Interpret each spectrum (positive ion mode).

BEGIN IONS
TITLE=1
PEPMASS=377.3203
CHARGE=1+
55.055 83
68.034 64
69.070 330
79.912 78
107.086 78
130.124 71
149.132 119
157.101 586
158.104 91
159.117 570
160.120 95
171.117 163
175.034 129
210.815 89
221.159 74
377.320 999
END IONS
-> Ion formula probably C28H41+. Confidence 0.79. RT = 517 s.
Peak assignments: 377.320 precursor | 171.117 C13H15+ | 159.117 C12H15+ | 157.101 C12H13+ | 149.132 C11H17+ | 107.086 C8H11+ | 69.070 C5H9+ | 55.055 C4H7+
Possible structures for C28H44O2 [M+H-2H2O]+ (probability): CC(C)C(C)C=CC(C)C1CCC2C3=CC=C4CC(O)C(O)CC4(C)C3CCC21C, p=0.05 | CC1=C(C=CC2=CCCC3(C)C2CCC3C(C)C=CC(C)C(C)C)CC(O)CC1O, p=0.05 | other, p=0.90

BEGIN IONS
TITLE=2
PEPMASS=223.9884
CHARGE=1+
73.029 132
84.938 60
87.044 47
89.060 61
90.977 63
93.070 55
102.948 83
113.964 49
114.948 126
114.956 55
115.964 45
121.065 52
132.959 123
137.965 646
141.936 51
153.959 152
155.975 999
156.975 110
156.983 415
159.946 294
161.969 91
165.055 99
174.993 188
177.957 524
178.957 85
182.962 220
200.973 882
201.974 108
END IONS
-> Reads as inorganic or metal-containing ion. Confidence 0.80. RT = 36 s

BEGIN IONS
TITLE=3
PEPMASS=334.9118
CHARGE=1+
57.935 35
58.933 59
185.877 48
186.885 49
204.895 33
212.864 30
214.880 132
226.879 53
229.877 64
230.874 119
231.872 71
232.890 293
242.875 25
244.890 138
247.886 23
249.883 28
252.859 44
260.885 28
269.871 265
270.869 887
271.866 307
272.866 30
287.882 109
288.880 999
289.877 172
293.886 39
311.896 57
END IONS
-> Reads as inorganic or metal-containing ion. Confidence 0.80. RT = 33 s

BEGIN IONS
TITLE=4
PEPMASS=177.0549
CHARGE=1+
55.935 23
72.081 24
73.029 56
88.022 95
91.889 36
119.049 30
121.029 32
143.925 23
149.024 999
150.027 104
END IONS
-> [M+H-H2O]+ of C10H10O4, probably Monoethyl phthalate, CCOC(=O)c1ccccc1C(=O)O. Confidence 0.74. RT = 330 s.
Peak assignments: 149.024 C8H5O3+ | 73.029 C3H5O2+
Possible structures for C10H10O4 [M+H-H2O]+ (probability): Monoethyl phthalate, CCOC(=O)c1ccccc1C(=O)O, p=0.74 | other, p=0.26

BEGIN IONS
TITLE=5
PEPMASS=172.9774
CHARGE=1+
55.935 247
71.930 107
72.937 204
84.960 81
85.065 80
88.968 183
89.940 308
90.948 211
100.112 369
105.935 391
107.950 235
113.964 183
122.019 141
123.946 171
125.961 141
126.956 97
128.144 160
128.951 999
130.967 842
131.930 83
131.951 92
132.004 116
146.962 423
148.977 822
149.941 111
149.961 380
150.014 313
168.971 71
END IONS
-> Reads as inorganic or metal-containing ion. Confidence 0.80. RT = 46 s

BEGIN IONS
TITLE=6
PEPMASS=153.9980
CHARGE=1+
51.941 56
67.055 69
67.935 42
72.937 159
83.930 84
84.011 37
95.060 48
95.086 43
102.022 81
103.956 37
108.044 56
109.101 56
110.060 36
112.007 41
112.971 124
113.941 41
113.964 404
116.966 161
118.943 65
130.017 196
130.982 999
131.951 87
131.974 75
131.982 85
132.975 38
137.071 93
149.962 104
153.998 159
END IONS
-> Reads as inorganic or metal-containing ion. Confidence 0.80. RT = 45 s

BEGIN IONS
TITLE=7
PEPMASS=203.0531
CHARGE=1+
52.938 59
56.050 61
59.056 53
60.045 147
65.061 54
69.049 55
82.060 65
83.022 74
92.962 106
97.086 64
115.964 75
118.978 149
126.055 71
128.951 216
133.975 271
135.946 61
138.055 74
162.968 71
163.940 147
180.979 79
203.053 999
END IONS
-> Ion formula probably C6H12NaO6+. This spectrum alone may not be enough to confirm it. Some main peaks are unassigned, so the spectrum may be mixed. RT = 39 s

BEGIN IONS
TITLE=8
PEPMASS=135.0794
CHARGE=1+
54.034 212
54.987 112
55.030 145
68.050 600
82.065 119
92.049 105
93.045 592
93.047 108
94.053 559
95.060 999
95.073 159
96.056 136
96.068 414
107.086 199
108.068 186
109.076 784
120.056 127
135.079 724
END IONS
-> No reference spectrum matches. Formula: undetermined. Losses from the precursor: HCN to 108.068, CO to 107.086. Low-mass fragments fit 107.086 C8H11+, 96.056 C4H6N3+, 95.060 C5H7N2+, 93.045 C5H5N2+, 92.049 C6H6N+, 68.050 C4H6N+. RT = 422 s

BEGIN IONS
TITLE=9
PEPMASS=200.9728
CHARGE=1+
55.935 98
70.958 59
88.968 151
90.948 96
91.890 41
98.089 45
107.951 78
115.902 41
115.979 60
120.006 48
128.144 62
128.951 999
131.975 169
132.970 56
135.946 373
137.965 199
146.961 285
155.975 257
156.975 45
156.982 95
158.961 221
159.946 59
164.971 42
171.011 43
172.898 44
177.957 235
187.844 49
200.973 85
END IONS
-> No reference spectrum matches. Formula: undetermined. Losses from the precursor: C2H2O to 158.961. RT = 36 s

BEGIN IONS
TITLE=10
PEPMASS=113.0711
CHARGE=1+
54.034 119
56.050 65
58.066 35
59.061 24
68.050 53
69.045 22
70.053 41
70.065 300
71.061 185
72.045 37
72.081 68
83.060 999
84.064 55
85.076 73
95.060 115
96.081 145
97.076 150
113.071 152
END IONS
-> C5H9N2O+; most likely C5H8N2O as [M+H]+. No structure assigned. Confidence 0.78. RT = 473 s.
Peak assignments: 113.071 precursor | 95.060 C5H7N2+ | 85.076 C4H9N2+ | 83.060 C4H7N2+ | 71.061 C3H7N2+ | 70.065 C4H8N+ | 68.050 C4H6N+ | 56.050 C3H6N+ | 54.034 C3H4N+

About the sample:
Acquired on: Q Exactive
Study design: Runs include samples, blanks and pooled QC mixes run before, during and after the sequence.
Method: middle of sequence
Run type: blank
Title: Laboratory UC Berkeley Metabolomics
Keywords: metabolomics, LC/MS
